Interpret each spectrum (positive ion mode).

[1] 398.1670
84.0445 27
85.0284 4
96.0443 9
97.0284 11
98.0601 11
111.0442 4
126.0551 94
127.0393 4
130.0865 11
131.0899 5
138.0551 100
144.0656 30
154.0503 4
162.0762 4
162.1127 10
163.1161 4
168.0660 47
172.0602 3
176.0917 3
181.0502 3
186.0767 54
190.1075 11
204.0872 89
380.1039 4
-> Fragments with one fitting formula: 168.0660 C8H10NO3+, 162.1127 C7H16NO3+, 144.0656 C6H10NO3+, 138.0551 C7H8NO2+, 130.0865 C6H12NO2+, 126.0551 C6H8NO2+, 98.0601 C5H8NO+, 97.0284 C5H5O2+, 96.0443 C5H6NO+, 84.0445 C4H6NO+. Possible markers: 84.0445 (glutamate or glutamine fragment). Elutes at 52 s.

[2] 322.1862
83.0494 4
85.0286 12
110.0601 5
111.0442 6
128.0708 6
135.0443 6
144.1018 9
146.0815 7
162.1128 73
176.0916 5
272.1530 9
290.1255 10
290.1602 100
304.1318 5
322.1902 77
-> Fragments with one fitting formula: 162.1128 C7H16NO3+, 146.0815 C6H12NO3+, 144.1018 C7H14NO2+, 128.0708 C6H10NO2+, 111.0442 C6H7O2+, 110.0601 C6H8NO+, 85.0286 C4H5O2+. Elutes at 65 s.

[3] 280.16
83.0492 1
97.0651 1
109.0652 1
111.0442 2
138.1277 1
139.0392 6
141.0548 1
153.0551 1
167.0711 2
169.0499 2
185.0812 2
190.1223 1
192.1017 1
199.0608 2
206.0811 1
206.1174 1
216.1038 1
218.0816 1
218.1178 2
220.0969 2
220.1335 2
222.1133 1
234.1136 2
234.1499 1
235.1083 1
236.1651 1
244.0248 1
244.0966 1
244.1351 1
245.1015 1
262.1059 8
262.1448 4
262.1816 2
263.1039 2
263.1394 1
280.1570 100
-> Unassigned. Elutes at 130 s.

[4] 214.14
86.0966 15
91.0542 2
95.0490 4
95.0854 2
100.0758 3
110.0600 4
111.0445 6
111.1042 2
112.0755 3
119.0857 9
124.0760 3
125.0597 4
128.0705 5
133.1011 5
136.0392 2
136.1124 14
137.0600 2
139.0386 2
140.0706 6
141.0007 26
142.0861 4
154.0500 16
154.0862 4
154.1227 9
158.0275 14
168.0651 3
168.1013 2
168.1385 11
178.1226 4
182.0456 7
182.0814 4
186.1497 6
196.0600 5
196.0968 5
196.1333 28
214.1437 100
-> Fragments with one fitting formula: 86.0966 C5H12N+. Possible markers: 86.0966 (leucine or isoleucine immonium). Elutes at 133 s.

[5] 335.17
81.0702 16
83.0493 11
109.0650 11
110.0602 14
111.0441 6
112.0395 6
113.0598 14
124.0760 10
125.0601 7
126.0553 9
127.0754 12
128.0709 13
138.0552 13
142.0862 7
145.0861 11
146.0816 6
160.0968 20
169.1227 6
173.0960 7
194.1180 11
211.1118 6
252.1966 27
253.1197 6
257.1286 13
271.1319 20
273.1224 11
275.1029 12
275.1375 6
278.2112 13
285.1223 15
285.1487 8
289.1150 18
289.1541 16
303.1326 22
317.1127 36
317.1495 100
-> Fragments with one fitting formula: 169.1227 C10H17O2+, 160.0968 C7H14NO3+, 146.0816 C6H12NO3+, 145.0861 C7H13O3+, 142.0862 C7H12NO2+, 138.0552 C7H8NO2+, 128.0709 C6H10NO2+, 127.0754 C7H11O2+, 126.0553 C6H8NO2+, 125.0601 C7H9O2+, 124.0760 C7H10NO+, 113.0598 C6H9O2+, 112.0395 C5H6NO2+, 111.0441 C6H7O2+, 110.0602 C6H8NO+, 109.0650 C7H9O+, 83.0493 C5H7O+, 81.0702 C6H9+. Elutes at 161 s.

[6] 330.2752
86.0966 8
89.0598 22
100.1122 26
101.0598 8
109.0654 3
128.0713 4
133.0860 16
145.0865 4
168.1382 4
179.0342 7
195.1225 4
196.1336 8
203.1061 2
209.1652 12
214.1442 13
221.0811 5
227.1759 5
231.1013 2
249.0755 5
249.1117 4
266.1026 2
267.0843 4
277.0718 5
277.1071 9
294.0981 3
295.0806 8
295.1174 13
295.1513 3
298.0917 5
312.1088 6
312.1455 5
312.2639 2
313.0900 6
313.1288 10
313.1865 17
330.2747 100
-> Fragments with one fitting formula: 168.1382 C10H18NO+, 145.0865 C7H13O3+, 133.0860 C6H13O3+, 128.0713 C6H10NO2+, 109.0654 C7H9O+, 101.0598 C5H9O2+, 100.1122 C6H14N+, 89.0598 C4H9O2+, 86.0966 C5H12N+. Possible markers: 133.0860 (polyethylene glycol unit), 89.0598 (polyethylene glycol unit), 86.0966 (leucine or isoleucine immonium). Elutes at 169 s.

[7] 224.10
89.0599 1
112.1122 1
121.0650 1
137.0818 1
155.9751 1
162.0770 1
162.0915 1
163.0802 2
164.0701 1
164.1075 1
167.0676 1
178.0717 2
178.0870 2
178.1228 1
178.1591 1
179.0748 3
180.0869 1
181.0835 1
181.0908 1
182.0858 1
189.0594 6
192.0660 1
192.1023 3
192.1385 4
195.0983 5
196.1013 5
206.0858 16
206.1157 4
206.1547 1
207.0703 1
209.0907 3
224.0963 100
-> Fragments with one fitting formula: 164.1075 C10H14NO+. Elutes at 194 s.

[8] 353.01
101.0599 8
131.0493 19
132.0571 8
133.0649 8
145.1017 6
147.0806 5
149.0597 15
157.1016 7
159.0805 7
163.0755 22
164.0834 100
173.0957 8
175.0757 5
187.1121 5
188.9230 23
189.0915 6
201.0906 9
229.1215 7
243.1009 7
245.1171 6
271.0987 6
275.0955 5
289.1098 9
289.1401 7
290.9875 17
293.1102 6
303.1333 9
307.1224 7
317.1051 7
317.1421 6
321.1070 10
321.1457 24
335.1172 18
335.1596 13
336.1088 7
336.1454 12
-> Fragments with one fitting formula: 145.1017 C11H13+, 101.0599 C5H9O2+. Elutes at 232 s.

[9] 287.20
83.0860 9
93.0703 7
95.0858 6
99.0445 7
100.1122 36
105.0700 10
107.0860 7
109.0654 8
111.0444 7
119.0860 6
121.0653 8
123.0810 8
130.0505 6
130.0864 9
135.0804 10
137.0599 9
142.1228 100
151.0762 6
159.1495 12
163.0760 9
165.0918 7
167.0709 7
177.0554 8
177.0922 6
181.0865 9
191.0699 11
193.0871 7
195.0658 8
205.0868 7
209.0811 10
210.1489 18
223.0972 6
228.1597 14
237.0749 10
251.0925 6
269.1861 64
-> Fragments with one fitting formula: 165.0918 C10H13O2+, 137.0599 C8H9O2+, 135.0804 C9H11O+, 123.0810 C8H11O+, 121.0653 C8H9O+, 119.0860 C9H11+, 111.0444 C6H7O2+, 109.0654 C7H9O+, 107.0860 C8H11+, 105.0700 C8H9+, 100.1122 C6H14N+, 99.0445 C5H7O2+, 95.0858 C7H11+, 93.0703 C7H9+, 83.0860 C6H11+. Elutes at 234 s.

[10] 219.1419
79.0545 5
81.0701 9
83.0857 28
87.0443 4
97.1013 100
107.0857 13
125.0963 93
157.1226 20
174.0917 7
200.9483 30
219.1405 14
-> Fragments with one fitting formula: 157.1226 C9H17O2+, 97.1013 C7H13+, 83.0857 C6H11+. Elutes at 269 s.

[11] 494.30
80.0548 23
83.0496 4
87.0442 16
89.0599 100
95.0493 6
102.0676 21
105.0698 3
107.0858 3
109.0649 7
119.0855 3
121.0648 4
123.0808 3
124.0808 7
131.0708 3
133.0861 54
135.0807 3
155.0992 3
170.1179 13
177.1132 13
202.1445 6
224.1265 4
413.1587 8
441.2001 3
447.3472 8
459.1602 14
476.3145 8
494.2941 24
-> Fragments with one fitting formula: 170.1179 C9H16NO2+, 133.0861 C6H13O3+, 109.0649 C7H9O+, 95.0493 C6H7O+, 89.0599 C4H9O2+, 87.0442 C4H7O2+. Possible markers: 133.0861 (polyethylene glycol unit), 89.0599 (polyethylene glycol unit). Elutes at 334 s.

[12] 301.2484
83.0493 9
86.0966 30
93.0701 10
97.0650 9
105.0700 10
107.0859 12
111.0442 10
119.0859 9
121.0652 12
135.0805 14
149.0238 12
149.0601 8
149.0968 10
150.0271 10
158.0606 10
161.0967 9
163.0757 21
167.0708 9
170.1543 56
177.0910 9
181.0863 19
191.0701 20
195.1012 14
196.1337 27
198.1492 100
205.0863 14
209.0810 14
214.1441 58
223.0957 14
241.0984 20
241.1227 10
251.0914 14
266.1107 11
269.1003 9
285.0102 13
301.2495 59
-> Fragments with one fitting formula: 170.1543 C10H20NO+, 97.0650 C6H9O+, 93.0701 C7H9+, 86.0966 C5H12N+, 83.0493 C5H7O+. Possible markers: 86.0966 (leucine or isoleucine immonium). Elutes at 336 s.

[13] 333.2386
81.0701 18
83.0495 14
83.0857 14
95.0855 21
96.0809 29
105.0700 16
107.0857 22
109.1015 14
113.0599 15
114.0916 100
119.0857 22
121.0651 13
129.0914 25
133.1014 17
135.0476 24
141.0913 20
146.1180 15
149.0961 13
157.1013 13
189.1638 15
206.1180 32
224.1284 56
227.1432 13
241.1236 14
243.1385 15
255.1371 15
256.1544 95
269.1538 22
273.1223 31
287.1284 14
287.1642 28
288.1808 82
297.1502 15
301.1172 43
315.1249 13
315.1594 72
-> Fragments with one fitting formula: 146.1180 C7H16NO2+, 141.0913 C8H13O2+, 133.1014 C10H13+, 129.0914 C7H13O2+, 121.0651 C8H9O+, 119.0857 C9H11+, 114.0916 C6H12NO+, 113.0599 C6H9O2+, 109.1015 C8H13+, 107.0857 C8H11+, 105.0700 C8H9+, 96.0809 C6H10N+, 95.0855 C7H11+, 83.0857 C6H11+, 83.0495 C5H7O+, 81.0701 C6H9+. Elutes at 368 s.

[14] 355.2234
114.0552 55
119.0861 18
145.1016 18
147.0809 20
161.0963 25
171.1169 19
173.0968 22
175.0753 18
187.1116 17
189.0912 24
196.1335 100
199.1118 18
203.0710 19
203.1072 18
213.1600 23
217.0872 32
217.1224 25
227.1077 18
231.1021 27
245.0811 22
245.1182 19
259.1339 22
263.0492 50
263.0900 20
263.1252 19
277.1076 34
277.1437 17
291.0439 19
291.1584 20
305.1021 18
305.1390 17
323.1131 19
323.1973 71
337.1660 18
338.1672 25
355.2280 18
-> Fragments with one fitting formula: 171.1169 C13H15+, 145.1016 C11H13+, 119.0861 C9H11+, 114.0552 C5H8NO2+. Elutes at 385 s.

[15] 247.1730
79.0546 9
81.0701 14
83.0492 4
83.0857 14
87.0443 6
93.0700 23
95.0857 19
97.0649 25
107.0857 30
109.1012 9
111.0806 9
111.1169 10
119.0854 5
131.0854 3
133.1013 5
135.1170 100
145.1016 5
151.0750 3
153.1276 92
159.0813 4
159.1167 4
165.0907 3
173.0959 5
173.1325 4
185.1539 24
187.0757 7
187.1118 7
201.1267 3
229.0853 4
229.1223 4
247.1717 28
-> Fragments with one fitting formula: 111.1169 C8H15+, 87.0443 C4H7O2+, 83.0857 C6H11+. Elutes at 399 s.

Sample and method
Source given for the study: environmental samples
Instrument: Q Exactive
Material: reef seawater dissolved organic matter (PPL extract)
Extract: solid-phase extraction (PPL)
Setting: coral reef, Moorea
Dataset: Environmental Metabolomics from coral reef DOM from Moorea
